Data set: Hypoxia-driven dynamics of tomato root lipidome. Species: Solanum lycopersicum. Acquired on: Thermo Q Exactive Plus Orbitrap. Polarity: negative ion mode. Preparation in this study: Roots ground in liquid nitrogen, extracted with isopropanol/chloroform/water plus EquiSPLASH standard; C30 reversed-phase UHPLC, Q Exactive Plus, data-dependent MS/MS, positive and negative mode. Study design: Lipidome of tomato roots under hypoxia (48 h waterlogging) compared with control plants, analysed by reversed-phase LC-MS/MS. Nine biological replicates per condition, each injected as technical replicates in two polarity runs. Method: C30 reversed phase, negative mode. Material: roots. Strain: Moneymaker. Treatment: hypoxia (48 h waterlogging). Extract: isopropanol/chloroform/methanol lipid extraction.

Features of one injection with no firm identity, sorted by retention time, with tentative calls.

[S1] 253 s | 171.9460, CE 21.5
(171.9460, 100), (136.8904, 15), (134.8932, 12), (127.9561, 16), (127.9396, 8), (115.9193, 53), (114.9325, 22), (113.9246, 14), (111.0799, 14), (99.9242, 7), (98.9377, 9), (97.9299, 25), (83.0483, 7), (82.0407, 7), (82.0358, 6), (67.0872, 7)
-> Likely inorganic or metal-containing ion. Estimated probability 0.80.

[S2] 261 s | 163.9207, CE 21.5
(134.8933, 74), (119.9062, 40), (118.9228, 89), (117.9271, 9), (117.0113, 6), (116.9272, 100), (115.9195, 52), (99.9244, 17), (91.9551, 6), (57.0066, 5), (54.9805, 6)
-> Likely inorganic or metal-containing ion. Estimated probability 0.80. The spectrum may be mixed.

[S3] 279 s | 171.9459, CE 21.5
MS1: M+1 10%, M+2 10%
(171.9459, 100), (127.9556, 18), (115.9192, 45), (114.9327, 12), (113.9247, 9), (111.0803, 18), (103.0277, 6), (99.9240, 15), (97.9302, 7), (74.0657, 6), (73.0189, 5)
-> Likely inorganic or metal-containing ion. Estimated probability 0.80.

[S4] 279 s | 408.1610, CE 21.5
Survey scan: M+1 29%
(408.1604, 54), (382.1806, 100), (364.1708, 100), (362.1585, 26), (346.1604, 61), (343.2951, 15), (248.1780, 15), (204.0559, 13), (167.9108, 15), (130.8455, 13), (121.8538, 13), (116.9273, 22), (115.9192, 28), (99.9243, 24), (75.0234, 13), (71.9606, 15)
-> Reads as iron adduct ion (FeC17H35NO4Cl-). Estimated probability 0.56.

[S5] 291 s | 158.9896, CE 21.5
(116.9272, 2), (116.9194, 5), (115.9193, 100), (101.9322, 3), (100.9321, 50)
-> Likely inorganic or metal-containing ion. Estimated probability 0.80. The spectrum may be mixed.

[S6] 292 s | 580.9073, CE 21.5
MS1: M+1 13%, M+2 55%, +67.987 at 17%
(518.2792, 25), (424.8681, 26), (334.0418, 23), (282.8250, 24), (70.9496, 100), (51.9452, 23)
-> Likely inorganic or metal-containing ion. Estimated probability 0.65.

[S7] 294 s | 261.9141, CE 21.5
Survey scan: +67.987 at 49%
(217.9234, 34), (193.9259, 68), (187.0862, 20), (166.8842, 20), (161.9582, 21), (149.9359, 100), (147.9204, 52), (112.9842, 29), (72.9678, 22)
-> Likely inorganic or metal-containing ion. Estimated probability 0.80.

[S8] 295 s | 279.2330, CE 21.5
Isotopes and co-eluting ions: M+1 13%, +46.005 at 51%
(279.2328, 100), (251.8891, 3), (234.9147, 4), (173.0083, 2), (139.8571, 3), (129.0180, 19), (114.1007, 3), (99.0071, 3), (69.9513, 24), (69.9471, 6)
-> Best ion formula, uncertain: C18H31O2-.

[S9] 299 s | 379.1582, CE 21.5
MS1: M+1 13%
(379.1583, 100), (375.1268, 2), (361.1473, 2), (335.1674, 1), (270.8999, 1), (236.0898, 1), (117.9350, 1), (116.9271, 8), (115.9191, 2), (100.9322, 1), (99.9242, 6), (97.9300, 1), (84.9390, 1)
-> Precursor loses H2O to 361.1473, CO2 to 335.1674.

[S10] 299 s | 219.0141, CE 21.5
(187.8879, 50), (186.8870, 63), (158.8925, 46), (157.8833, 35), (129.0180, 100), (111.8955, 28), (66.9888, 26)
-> Likely inorganic or metal-containing ion. Estimated probability 0.80. The spectrum may be mixed.

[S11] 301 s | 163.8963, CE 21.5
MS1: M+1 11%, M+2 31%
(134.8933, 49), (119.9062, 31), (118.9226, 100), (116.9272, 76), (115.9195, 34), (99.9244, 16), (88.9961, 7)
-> Likely inorganic or metal-containing ion. Estimated probability 0.80.

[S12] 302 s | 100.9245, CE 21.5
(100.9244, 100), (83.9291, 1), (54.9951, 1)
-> Likely inorganic or metal-containing ion. This scan alone may not settle the call. Estimated probability 0.78. The spectrum may be mixed.

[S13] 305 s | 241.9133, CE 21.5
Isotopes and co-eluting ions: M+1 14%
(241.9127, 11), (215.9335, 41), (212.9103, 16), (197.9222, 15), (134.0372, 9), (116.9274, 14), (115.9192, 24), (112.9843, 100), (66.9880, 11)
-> Likely inorganic or metal-containing ion. Estimated probability 0.80.

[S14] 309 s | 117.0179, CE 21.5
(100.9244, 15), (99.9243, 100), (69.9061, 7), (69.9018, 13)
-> Likely inorganic or metal-containing ion. Estimated probability 0.80. The spectrum may be mixed.

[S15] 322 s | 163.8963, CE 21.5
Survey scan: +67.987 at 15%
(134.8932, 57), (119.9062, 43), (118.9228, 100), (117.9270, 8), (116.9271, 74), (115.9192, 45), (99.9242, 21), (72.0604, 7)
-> Likely inorganic or metal-containing ion. Estimated probability 0.80.

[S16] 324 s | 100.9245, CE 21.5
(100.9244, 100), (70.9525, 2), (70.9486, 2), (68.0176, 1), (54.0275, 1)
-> Likely inorganic or metal-containing ion. Estimated probability 0.65. The spectrum may be mixed.
